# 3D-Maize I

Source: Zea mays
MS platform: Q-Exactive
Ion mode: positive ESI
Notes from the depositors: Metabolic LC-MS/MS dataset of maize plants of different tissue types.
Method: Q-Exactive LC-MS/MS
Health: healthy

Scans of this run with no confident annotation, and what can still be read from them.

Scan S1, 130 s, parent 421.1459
85.029[3]
97.029[3]
123.044[2]
137.047[5]
138.056[2]
145.029[3]
151.039[5] <C8H7O3+>
153.054[7] <C8H9O3+>
164.034[2]
166.050[8] <C8H8NO3+>
177.055[4] <C10H9O3+>
181.037[12] <C8H7NO4+•>
194.045[4]
196.060[68] <C9H10NO4+>
197.064[8]
224.055[100] <C10H10NO5+ (loss of C6H15NO6)>
225.059[15]
242.066[17] <C10H12NO6+ (loss of C6H13NO5)>
243.069[2]
Result: [M+NH4]+ of C16H21NO11; probably COc1ccc2c(c1OC)OC(OC1OC(CO)C(O)C(O)C1O)C(=O)N2O or a near isomer.
Structure candidates for C16H21NO11 [M+NH4]+, most likely first: COc1ccc2c(c1OC)OC(OC1OC(CO)C(O)C(O)C1O)C(=O)N2O, p=0.72; other, p=0.28

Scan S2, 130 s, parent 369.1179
117.034[3]
145.028[28] <C9H5O2+>
146.032[3]
177.055[100] <C10H9O3+ (loss of C7H12O6)>
178.058[13]
Result: [M+H]+ of C17H20O9; best candidate, uncertain: 3-O-Feruloylquinic acid, COc1cc(C=CC(=O)OC2CC(O)(C(=O)O)CC(O)C2O)ccc1O.
Structure candidates for C17H20O9 [M+H]+, most likely first: 3-O-Feruloylquinic acid, COc1cc(C=CC(=O)OC2CC(O)(C(=O)O)CC(O)C2O)ccc1O, p=0.67; COc1ccc(C=CC(=O)OC2CC(O)(C(=O)O)CC(O)C2O)cc1O, p=0.08; 4-Feruloylquinic acid, COc1cc(C=CC(=O)OC2C(O)CC(O)(C(=O)O)CC2O)ccc1O, p=0.04; other, p=0.21

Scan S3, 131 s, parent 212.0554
95.050[18] <C6H7O+ (loss of C3H3NO4)>
110.060[34] <C6H8NO+ (loss of C3H2O4)>
111.064[3]
122.060[11] <C7H8NO+ (loss of C2H2O4)>
123.044[12] <C7H7O2+ (loss of C2H3NO3)>
138.055[14] <C7H8NO2+ (loss of C2H2O3)>
141.055[2]
149.047[5]
151.026[7]
166.050[100] <C8H8NO3+ (loss of CH2O2)>
167.053[11]
194.045[73] <C9H8NO4+ (loss of H2O)>
195.048[10]
Result: [M+H]+ of C9H9NO5, probably DIMBOA, COc1ccc2c(c1)OC(O)C(=O)N2O. Likely class: Benzoxazines.
Structure candidates for C9H9NO5 [M+H]+, most likely first: DIMBOA, COc1ccc2c(c1)OC(O)C(=O)N2O, p=0.80; other, p=0.20

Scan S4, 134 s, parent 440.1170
84.960[34]
95.012[18]
95.051[14]
96.019[26]
97.028[24]
110.062[17]
113.021[24] <C3H6NaO3+>
122.060[13] <C7H8NO+>
123.046[12]
125.021[18] <C4H6NaO3+>
127.038[19] <C6H7O3+>
128.044[19]
138.055[19] <C7H8NO2+>
141.052[24] <C5H10NaO3+>
157.047[28] <C5H10NaO4+>
165.044[13]
166.050[100] <C8H8NO3+>
169.047[34] <C6H10NaO4+>
185.042[34] <C6H10NaO5+>
186.050[14]
224.023[16]
230.042[15] <C9H10O7+•>
240.018[20]
246.037[54] <C10H9NNaO5+ (loss of C7H14O6)>
258.029[26]
409.098[77] <C16H20NNaO10+•>
410.102[22]
440.119[22] <C17H23NNaO11+ precursor>
Result: Ion C17H23NNaO11+, likely [M+Na]+ of C17H23NO11; structure open.
Structure candidates for C17H23NO11 [M+Na]+, most likely first: HDM2BOA-glucoside, COc1ccc2c(c1OC)OC(OC1OC(CO)C(O)C(O)C1O)C(=O)N2OC, p=0.44; other, p=0.56

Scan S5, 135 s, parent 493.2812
84.081[4] <C5H10N+>
98.097[12] <C6H12N+>
100.076[7] <C5H10NO+>
112.112[7] <C7H14N+>
113.071[2] <C5H9N2O+>
119.049[11] <C8H7O+>
120.058[8] <C8H8O+•>
129.139[5] <C7H17N2+>
155.118[26] <C8H15N2O+>
156.121[3]
212.176[5] <C11H22N3O+>
214.191[6] <C11H24N3O+>
229.202[15] <C11H25N4O+>
251.070[17]
252.073[3]
253.086[3] <C16H13O3+>
265.086[44]
266.089[10]
269.080[3]
322.143[6] <C18H18N4O2+•>
348.159[2]
419.196[4] <C25H27N2O4+ (loss of C3H10N2)>
450.239[6] <C26H32N3O4+ (loss of C2H5N)>
451.240[2]
464.254[8] <C27H34N3O4+ (loss of CH3N)>
465.258[3]
476.254[5]
493.281[100] <C28H37N4O4+ precursor>
Result: Tentatively O=C1C2c3cc(ccc3OC2c2ccc(O)cc2)C2CC(O)=NCCCN1CCCCNCCCN2 or a related isomer (C28H36N4O4, [M+H]+). Likely class: 2-arylbenzofuran flavonoids.
Structure candidates for C28H36N4O4 [M+H]+, most likely first: O=C1C2c3cc(ccc3OC2c2ccc(O)cc2)C2CC(O)=NCCCN1CCCCNCCCN2, p=0.35; O=C1CC2NCCCNCCCCN(CCCN1)C(=O)C=Cc1ccc(O)c(c1)Oc1ccc2cc1, p=0.12; O=C1CC2NCCCNCCCCN(CCCN1)C(=O)C1c3c(cccc32)OC1c1ccc(O)cc1, p=0.11; O=C1CC2NCCCCNCCCN(CCCN1)C(=O)C1c3cc2ccc3OC1c1ccc(O)cc1, p=0.06; other, p=0.36

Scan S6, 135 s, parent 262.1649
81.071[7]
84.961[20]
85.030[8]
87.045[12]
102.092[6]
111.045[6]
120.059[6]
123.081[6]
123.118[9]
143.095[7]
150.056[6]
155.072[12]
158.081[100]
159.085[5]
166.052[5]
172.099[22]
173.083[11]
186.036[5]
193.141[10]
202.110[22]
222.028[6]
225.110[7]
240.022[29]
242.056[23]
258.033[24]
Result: Fragments with one fitting formula: 173.083 C9H9N4+, 102.092 C5H12NO+. No formula scored well. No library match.

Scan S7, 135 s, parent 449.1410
127.039[3]
137.047[4]
153.055[3]
179.057[3]
181.037[7]
196.060[28] <C9H10NO4+>
197.064[4]
209.081[4]
224.055[100] <C10H10NO5+>
225.059[15]
242.066[8] <C10H12NO6+>
287.055[2]
Result: Ion C17H25N2O12+, likely [M+NH4]+ of C17H21NO12; structure open.

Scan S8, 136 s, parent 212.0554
95.050[18] <C6H7O+ (loss of C3H3NO4)>
110.060[32] <C6H8NO+ (loss of C3H2O4)>
111.064[2]
122.060[11] <C7H8NO+ (loss of C2H2O4)>
123.044[12] <C7H7O2+ (loss of C2H3NO3)>
138.055[13] <C7H8NO2+ (loss of C2H2O3)>
141.055[2]
149.047[4]
151.026[6]
166.050[100] <C8H8NO3+ (loss of CH2O2)>
167.053[11]
194.045[72] <C9H8NO4+ (loss of H2O)>
195.048[9]
Result: [M+H]+ of C9H9NO5, probably DIMBOA, COc1ccc2c(c1)OC(O)C(=O)N2O. Likely class: Benzoxazines.
Structure candidates for C9H9NO5 [M+H]+, most likely first: DIMBOA, COc1ccc2c(c1)OC(O)C(=O)N2O, p=0.80; other, p=0.20

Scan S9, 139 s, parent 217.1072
83.050[15] <C5H7O+ (loss of C5H10O4)>
85.065[3]
87.045[4]
89.024[3]
89.060[11] <C4H9O2+ (loss of C6H8O3)>
101.060[16] <C5H9O2+ (loss of C5H8O3)>
111.044[61] <C6H7O2+ (loss of C4H10O3)>
112.048[4]
113.060[2]
127.076[5] <C7H11O2+ (loss of C3H6O3)>
129.055[25] <C6H9O3+ (loss of C4H8O2)>
147.065[2]
155.070[100] <C8H11O3+ (loss of C2H6O2)>
156.074[10]
158.081[4]
173.081[93] <C8H13O4+ (loss of C2H4O)>
174.084[10]
199.096[11] <C10H15O4+ (loss of H2O)>
217.107[72] <C10H17O5+ precursor>
Result: Tentatively Lactone G (AA-DEG), O=C1CCCCC(=O)OCCOCCO1 or a related isomer (C10H16O5, [M+H]+).
Structure candidates for C10H16O5 [M+H]+, most likely first: Lactone G (AA-DEG), O=C1CCCCC(=O)OCCOCCO1, p=0.31; other, p=0.69

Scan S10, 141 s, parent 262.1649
81.071[5]
84.957[4]
84.961[29]
85.029[8] <C4H5O2+ (loss of C8H19NO3)>
86.061[7] <C4H8NO+ (loss of C8H16O4)>
87.045[20]
97.030[5] <C5H5O2+ (loss of C7H19NO3)>
102.093[15] <C5H12NO+ (loss of C7H12O4)>
109.030[4]
111.046[4]
119.937[4]
123.119[19]
127.040[6] <C6H7O3+ (loss of C6H17NO2)>
136.837[4]
145.051[7] <C6H9O4+ (loss of C6H15NO)>
155.072[4]
158.081[100] <C7H12NO3+ (loss of C5H12O2)>
158.999[6]
172.099[20]
173.082[6] <C8H13O4+ (loss of C4H11NO)>
180.031[9]
193.141[8]
194.046[6]
195.054[5]
200.129[6] <C10H18NO3+ (loss of C2H6O2)>
204.912[5]
208.063[5]
229.909[5]
Result: Best ion formula, uncertain: C12H24NO5+.

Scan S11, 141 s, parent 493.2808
84.082[4] <C5H10N+>
98.098[8]
100.077[6]
112.114[6]
119.051[8]
120.059[8]
137.025[6]
151.041[5]
155.120[18]
163.039[16] <C9H7O3+>
177.057[5] <C13H7N+•>
181.052[6]
209.084[6] <C14H11NO+•>
223.063[5] <C14H9NO2+•>
224.060[3]
229.203[12] <C11H25N4O+>
251.074[13]
265.086[31] <C17H13O3+>
266.093[7] <C15H12N3O2+>
284.067[6] <C14H10N3O4+>
306.050[5]
322.148[5]
326.073[10]
450.245[3]
464.257[9] <C27H34N3O4+ (loss of CH3N)>
465.266[3]
476.261[5]
493.281[100] <C28H37N4O4+ precursor>
Result: Ion C28H37N4O4+, likely [M+H]+ of C28H36N4O4; structure open. A better scan would help confirm this.
Structure candidates for C28H36N4O4 [M+H]+, most likely first: O=C1C2c3cc(ccc3OC2c2ccc(O)cc2)C2CC(O)=NCCCN1CCCCNCCCN2, p=0.22; O=C1CC2NCCCNCCCCN(CCCN1)C(=O)C=Cc1ccc(O)c(c1)Oc1ccc2cc1, p=0.12; O=C1CC2NCCCNCCCCN(CCCN1)C(=O)C1c3c(cccc32)OC1c1ccc(O)cc1, p=0.12; other, p=0.54

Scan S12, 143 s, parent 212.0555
95.050[19] <C6H7O+ (loss of C3H3NO4)>
110.060[32] <C6H8NO+ (loss of C3H2O4)>
111.064[2]
122.060[11] <C7H8NO+ (loss of C2H2O4)>
123.044[13] <C7H7O2+ (loss of C2H3NO3)>
138.055[13] <C7H8NO2+ (loss of C2H2O3)>
141.055[2]
149.047[5]
151.026[7]
166.050[100] <C8H8NO3+ (loss of CH2O2)>
167.053[10]
194.045[74] <C9H8NO4+ (loss of H2O)>
195.048[10]
Result: [M+H]+ of C9H9NO5, probably DIMBOA, COc1ccc2c(c1)OC(O)C(=O)N2O.
Structure candidates for C9H9NO5 [M+H]+, most likely first: DIMBOA, COc1ccc2c(c1)OC(O)C(=O)N2O, p=0.79; other, p=0.21

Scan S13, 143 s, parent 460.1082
81.035[3]
85.029[9] <C4H5O2+>
87.009[3]
95.051[4]
97.029[9] <C5H5O2+>
99.046[4]
105.020[5]
109.029[11] <C6H5O2+>
110.062[8]
127.039[12] <C6H7O3+>
145.052[4]
151.029[2]
151.041[6]
166.050[25] <C8H8NO3+>
167.055[3]
179.059[3]
194.045[100] <C9H8NO4+>
195.051[9] <C6H11O7+>
196.061[9] <C9H10NO4+>
208.063[3]
212.059[4]
224.055[38] <C10H10NO5+>
225.062[4] <C7H13O8+>
271.060[98] <C15H11O5+ (loss of C3H11NO8)>
272.063[9]
Result: Ion C18H22NO13+, likely [M+H]+ of C18H21NO13; structure open. A better scan would help confirm this.
Structure candidates for C18H21NO13 [M+H]+, most likely first: COc1ccc2c(c1)OC(OC1OC(COC(=O)CC(=O)O)C(O)C(O)C1O)C(=O)N2O (in silico), p=0.18; other, p=0.82

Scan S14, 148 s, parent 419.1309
95.050[2]
109.029[3]
110.060[5] <C6H8NO+>
127.039[4]
138.055[3]
154.050[2]
166.050[32] <C8H8NO3+>
167.054[3]
194.045[100] <C9H8NO4+>
195.048[12]
196.063[2]
212.055[9] <C9H10NO5+>
224.056[2]
Result: Best ion formula, uncertain: C16H23N2O11+.

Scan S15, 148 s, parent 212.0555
95.037[2]
95.050[19] <C6H7O+ (loss of C3H3NO4)>
110.060[32] <C6H8NO+ (loss of C3H2O4)>
111.064[3]
122.060[12] <C7H8NO+ (loss of C2H2O4)>
123.044[13] <C7H7O2+ (loss of C2H3NO3)>
138.055[13] <C7H8NO2+ (loss of C2H2O3)>
141.055[2]
149.047[5]
151.026[8]
166.050[100] <C8H8NO3+ (loss of CH2O2)>
167.053[11]
194.045[75] <C9H8NO4+ (loss of H2O)>
195.048[10]
Result: [M+H]+ of C9H9NO5, probably DIMBOA, COc1ccc2c(c1)OC(O)C(=O)N2O. Likely class: Benzoxazines.
Structure candidates for C9H9NO5 [M+H]+, most likely first: DIMBOA, COc1ccc2c(c1)OC(O)C(=O)N2O, p=0.80; other, p=0.20

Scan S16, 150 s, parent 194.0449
83.086[1]
95.037[4]
95.050[21] <C6H7O+ (loss of C3HNO3)>
96.053[1]
107.037[3]
110.060[51] <C6H8NO+ (loss of C3O3)>
111.064[4]
114.128[4]
120.045[2] <C7H6NO+ (loss of C2H2O3)>
122.060[7] <C7H8NO+ (loss of C2O3)>
123.044[5] <C7H7O2+ (loss of C2HNO2)>
134.024[1]
135.032[1]
135.044[5] <C8H7O2+ (loss of CHNO2)>
137.047[3]
138.055[6] <C7H8NO2+ (loss of C2O2)>
140.071[1]
145.028[9]
149.047[15] <C8H7NO2+•>
150.055[11] <C8H8NO2+ (loss of CO2)>
151.026[6] <C7H5NO3+•>
161.060[1]
165.042[3]
166.050[40] <C8H8NO3+ (loss of CO)>
167.054[5]
177.055[16]
178.050[16]
194.045[100] <C9H8NO4+ precursor>
Result: Composition C9H8NO4+; not identified further.
Structure candidates for C9H9NO5 [M+H-H2O]+, most likely first: DIMBOA, COc1ccc2c(c1)OC(O)C(=O)N2O, p=0.30; other, p=0.70

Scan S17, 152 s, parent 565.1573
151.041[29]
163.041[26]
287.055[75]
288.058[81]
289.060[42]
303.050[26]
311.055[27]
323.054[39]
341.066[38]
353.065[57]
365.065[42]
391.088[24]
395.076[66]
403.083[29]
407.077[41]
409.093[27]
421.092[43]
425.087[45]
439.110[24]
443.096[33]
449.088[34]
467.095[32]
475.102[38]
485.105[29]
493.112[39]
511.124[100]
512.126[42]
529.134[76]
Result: Composition C26H29O14+; not identified further. A better scan would help confirm this.

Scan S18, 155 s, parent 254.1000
86.061[3]
87.045[53] <C4H7O2+ (loss of C6H10NNaO3)>
88.049[3]
101.060[9] <C5H9O2+ (loss of C5H8NNaO3)>
137.049[4]
149.062[4]
153.055[4] <C8H9O3+ (loss of C2H8NNaO2)>
172.076[3]
172.097[100] <C8H14NO3+ (loss of C2H3NaO2)>
173.100[10]
177.055[16] <C10H9O3+ (loss of H8NNaO2)>
181.036[5]
181.051[8] <C9H9O4+ (loss of CH8NNaO)>
185.083[3]
186.115[14]
194.082[6] <C10H12NO3+ (loss of H5NaO2)>
196.060[20]
209.081[20]
254.100[17] <C10H17NNaO5+ precursor>
Result: Best ion formula, uncertain: C10H17NNaO5+.
Structure candidates for C10H17NO5 [M+Na]+, most likely first: 2-[acetyl(2-acetyloxyethyl)amino]ethyl acetate, CC(=O)OCCN(CCOC(C)=O)C(C)=O, p=0.34; other, p=0.66

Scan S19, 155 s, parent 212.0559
88.077[4]
91.056[3]
95.050[18] <C6H7O+ (loss of C3H3NO4)>
110.060[29] <C6H8NO+ (loss of C3H2O4)>
112.112[5]
122.060[10] <C7H8NO+ (loss of C2H2O4)>
123.044[14] <C7H7O2+ (loss of C2H3NO3)>
130.087[16]
130.123[7]
138.055[15] <C7H8NO2+ (loss of C2H2O3)>
141.056[3]
149.049[5]
151.029[6]
165.042[5]
166.050[100] <C8H8NO3+ (loss of CH2O2)>
167.056[12]
167.073[5]
194.045[74] <C9H8NO4+ (loss of H2O)>
195.049[11]
Result: [M+H]+ of C9H9NO5, probably DIMBOA, COc1ccc2c(c1)OC(O)C(=O)N2O.
Structure candidates for C9H9NO5 [M+H]+, most likely first: DIMBOA, COc1ccc2c(c1)OC(O)C(=O)N2O, p=0.78; other, p=0.22
